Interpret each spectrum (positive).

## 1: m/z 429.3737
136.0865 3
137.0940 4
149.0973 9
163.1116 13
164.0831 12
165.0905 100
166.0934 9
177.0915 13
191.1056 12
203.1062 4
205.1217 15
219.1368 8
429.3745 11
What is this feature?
C29H49O2+; most likely C29H48O2 as [M+H]+. No structure assigned. Class: Prenol lipids. Estimated probability 0.74. Retention time: 634 s.
Peak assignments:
  163.1116 C11H15O+
  164.0831 C10H12O2+•
  165.0905 C10H13O2+
  177.0915 C11H13O2+
  191.1056 C12H15O2+
  205.1217 C13H17O2+
  219.1368 C14H19O2+
  429.3745 C29H49O2+ (precursor)
Possible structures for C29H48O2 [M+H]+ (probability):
  0.30 C=C(C)CCCC(C)CCCC(C)CCCC1(C)CCc2c(C)c(O)c(C)c(C)c2O1
  0.03 C=C(C)C(CCC(C)CCCC(C)C)CCC1(C)CCc2c(C)c(O)c(C)c(C)c2O1
  0.67 none of these

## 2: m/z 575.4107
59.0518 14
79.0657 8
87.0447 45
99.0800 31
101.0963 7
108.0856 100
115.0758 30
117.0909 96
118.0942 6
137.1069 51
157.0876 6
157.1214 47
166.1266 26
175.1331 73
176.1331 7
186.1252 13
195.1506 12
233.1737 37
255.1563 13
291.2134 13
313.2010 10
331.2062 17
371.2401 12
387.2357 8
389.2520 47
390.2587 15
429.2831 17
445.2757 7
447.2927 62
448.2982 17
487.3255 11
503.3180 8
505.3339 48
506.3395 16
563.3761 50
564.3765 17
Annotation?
Low-mass fragments fit 137.1069 C8H13N2+, 87.0447 C4H7O2+. No formula scored well. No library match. Retention time: 639 s.

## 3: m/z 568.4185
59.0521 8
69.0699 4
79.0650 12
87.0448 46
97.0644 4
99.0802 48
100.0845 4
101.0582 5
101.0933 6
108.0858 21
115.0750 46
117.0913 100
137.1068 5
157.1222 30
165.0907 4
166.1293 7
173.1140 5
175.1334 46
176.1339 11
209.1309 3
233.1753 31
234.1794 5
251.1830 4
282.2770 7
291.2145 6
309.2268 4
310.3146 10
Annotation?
Low-mass fragments fit 137.1068 C8H13N2+, 87.0448 C4H7O2+. No formula scored well. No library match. Retention time: 643 s.

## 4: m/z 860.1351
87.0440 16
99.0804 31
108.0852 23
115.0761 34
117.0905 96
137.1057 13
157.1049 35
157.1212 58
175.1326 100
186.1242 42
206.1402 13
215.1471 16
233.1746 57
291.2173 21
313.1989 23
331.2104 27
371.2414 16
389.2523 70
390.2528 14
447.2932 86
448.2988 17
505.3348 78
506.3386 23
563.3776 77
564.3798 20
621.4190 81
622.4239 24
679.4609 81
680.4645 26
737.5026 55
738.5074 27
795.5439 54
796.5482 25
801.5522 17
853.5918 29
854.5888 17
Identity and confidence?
Low-mass fragments fit 115.0761 C6H11O2+, 87.0440 C4H7O2+. No formula scored well. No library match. Retention time: 646 s.

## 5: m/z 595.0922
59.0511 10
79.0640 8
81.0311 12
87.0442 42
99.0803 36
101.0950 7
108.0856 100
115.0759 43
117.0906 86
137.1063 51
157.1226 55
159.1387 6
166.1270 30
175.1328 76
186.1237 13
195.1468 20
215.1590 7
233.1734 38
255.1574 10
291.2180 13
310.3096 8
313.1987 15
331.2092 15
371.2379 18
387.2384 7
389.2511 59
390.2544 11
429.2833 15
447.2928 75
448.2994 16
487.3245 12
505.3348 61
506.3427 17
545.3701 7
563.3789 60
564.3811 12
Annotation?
Low-mass fragments fit 159.1387 C9H19O2+, 115.0759 C6H11O2+, 87.0442 C4H7O2+. No formula scored well. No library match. Retention time: 652 s.

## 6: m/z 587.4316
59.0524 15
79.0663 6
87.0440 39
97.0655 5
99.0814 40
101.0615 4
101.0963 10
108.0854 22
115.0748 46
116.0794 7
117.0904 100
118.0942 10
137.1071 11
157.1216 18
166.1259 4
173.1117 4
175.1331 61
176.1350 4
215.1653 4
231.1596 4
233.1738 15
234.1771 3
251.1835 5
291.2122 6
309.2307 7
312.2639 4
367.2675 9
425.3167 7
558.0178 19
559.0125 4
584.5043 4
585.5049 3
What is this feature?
Low-mass fragments fit 137.1071 C8H13N2+, 99.0814 C6H11O+, 87.0440 C4H7O2+. No formula scored well. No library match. Retention time: 657 s.

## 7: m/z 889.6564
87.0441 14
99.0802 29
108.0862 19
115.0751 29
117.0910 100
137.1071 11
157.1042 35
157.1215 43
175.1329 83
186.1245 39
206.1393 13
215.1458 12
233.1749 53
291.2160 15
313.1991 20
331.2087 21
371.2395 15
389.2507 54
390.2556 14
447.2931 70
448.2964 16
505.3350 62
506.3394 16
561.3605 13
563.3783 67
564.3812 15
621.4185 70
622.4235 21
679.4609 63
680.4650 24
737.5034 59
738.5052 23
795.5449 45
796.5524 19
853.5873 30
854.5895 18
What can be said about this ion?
Low-mass fragments fit 137.1071 C8H13N2+, 87.0441 C4H7O2+. No formula scored well. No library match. Retention time: 657 s.

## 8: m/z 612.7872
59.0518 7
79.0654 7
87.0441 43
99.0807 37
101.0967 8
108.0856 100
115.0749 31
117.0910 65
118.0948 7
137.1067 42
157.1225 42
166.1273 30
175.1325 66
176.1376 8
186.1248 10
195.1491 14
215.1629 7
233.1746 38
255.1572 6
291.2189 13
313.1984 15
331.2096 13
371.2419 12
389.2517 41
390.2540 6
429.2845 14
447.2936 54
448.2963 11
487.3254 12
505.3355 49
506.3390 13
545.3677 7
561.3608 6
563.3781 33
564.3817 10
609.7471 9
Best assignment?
Low-mass fragments fit 101.0967 C6H13O+, 87.0441 C4H7O2+. No formula scored well. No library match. Retention time: 667 s.

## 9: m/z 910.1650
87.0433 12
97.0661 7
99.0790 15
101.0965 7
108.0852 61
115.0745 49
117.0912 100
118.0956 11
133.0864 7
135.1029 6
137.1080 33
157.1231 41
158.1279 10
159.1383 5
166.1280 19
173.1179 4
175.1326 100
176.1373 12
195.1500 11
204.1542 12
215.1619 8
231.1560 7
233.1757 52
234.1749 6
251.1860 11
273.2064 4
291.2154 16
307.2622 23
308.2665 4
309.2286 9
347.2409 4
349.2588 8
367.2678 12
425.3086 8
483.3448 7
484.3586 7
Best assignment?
Low-mass fragments fit 157.1231 C9H17O2+, 137.1080 C8H13N2+, 133.0864 C6H13O3+, 87.0433 C4H7O2+. No formula scored well. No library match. Retention time: 672 s.

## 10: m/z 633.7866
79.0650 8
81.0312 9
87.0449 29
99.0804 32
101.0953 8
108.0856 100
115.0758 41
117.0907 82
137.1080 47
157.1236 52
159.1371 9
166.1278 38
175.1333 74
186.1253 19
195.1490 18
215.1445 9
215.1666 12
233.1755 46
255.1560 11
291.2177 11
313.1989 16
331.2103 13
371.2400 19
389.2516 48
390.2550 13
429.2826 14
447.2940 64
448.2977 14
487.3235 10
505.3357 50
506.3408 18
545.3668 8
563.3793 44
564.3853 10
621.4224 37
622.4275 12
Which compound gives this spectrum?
Low-mass fragments fit 137.1080 C8H13N2+, 87.0449 C4H7O2+. No formula scored well. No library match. Retention time: 678 s.

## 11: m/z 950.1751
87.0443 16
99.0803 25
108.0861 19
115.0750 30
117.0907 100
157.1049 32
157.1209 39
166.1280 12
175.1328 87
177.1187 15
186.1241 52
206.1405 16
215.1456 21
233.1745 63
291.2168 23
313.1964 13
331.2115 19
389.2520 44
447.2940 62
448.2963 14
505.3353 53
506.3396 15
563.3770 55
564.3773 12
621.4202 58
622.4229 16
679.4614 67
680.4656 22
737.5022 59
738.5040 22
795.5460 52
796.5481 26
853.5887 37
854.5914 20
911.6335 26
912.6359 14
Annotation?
Low-mass fragments fit 87.0443 C4H7O2+. No formula scored well. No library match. Retention time: 679 s.

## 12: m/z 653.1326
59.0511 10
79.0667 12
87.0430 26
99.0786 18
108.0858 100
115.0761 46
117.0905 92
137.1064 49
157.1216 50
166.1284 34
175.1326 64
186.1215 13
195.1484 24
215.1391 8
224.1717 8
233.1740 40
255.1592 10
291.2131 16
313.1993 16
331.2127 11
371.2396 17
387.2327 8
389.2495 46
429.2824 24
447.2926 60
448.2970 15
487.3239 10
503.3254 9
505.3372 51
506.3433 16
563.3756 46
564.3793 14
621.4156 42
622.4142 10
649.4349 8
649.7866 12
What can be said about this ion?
Low-mass fragments fit 115.0761 C6H11O2+, 87.0430 C4H7O2+. No formula scored well. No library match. Retention time: 692 s.

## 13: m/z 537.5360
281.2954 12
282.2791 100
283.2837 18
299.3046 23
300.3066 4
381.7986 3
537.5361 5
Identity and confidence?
Tentatively N-[2-(hexadecanoylamino)ethyl]hexadecanamide, CCCCCCCCCCCCCCCC(=O)NCCNC(=O)CCCCCCCCCCCCCCC or a related isomer (C34H68N2O2, [M+H]+). Class: Fatty Acyls. Estimated probability 0.53. Retention time: 718 s.
Peak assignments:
  281.2954 C18H37N2+
  282.2791 C18H36NO+
  299.3046 C18H39N2O+
  537.5361 C34H69N2O2+ (precursor)
Possible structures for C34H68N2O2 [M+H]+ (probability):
  0.53 N-[2-(hexadecanoylamino)ethyl]hexadecanamide, CCCCCCCCCCCCCCCC(=O)NCCNC(=O)CCCCCCCCCCCCCCC
  0.47 none of these

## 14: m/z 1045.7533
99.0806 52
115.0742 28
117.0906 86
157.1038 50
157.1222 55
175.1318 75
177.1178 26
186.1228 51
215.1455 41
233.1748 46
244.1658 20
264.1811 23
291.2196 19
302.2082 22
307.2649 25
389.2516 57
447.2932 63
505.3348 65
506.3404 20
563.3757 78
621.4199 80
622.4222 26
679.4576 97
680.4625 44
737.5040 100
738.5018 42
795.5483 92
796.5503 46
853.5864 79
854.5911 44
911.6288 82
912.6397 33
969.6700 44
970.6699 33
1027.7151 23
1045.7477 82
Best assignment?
No formula scored well. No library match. Retention time: 734 s.

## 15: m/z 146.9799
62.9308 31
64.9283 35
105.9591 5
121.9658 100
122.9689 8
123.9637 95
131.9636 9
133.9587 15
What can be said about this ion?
Likely inorganic or metal-containing ion. Estimated probability 0.80. Retention time: 789 s.

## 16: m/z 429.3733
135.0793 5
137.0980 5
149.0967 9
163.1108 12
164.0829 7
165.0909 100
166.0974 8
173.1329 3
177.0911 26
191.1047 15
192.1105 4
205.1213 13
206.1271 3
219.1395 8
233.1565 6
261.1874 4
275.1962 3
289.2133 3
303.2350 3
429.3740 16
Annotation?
C29H49O2+; most likely C29H48O2 as [M+H]+. No structure assigned. Class: Prenol lipids. Estimated probability 0.73. Retention time: 792 s.
Peak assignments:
  135.0793 C9H11O+
  149.0967 C10H13O+
  163.1108 C11H15O+
  165.0909 C10H13O2+
  177.0911 C11H13O2+
  205.1213 C13H17O2+
  219.1395 C14H19O2+
  429.3740 C29H49O2+ (precursor)
Possible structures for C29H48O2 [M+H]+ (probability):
  0.30 C=C(C)CCCC(C)CCCC(C)CCCC1(C)CCc2c(C)c(O)c(C)c(C)c2O1
  0.03 C=C(C)C(CCC(C)CCCC(C)C)CCC1(C)CCc2c(C)c(O)c(C)c(C)c2O1
  0.67 none of these

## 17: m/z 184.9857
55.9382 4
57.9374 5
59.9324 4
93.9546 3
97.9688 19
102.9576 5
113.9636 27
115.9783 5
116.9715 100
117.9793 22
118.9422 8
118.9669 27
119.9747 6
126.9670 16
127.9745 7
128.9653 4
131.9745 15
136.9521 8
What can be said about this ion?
Likely inorganic or metal-containing ion. Estimated probability 0.80. Retention time: 796 s.

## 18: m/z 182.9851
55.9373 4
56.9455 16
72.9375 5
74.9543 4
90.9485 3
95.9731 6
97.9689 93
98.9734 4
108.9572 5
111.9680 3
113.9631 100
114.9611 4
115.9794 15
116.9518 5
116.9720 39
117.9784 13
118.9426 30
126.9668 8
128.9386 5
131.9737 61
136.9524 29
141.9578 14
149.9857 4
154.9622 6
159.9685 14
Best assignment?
Likely inorganic or metal-containing ion. Estimated probability 0.80. Retention time: 801 s.

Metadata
Source given for the study: food metagenome
Acquired on: maXis
Preparation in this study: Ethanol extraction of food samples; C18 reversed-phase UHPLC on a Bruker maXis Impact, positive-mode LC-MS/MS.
Extract: ethanol
Material: small bird diets 75
Method: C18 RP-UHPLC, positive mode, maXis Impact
Food group: Mixed_seeds
Project: GFOP - Food - Plate15 grain
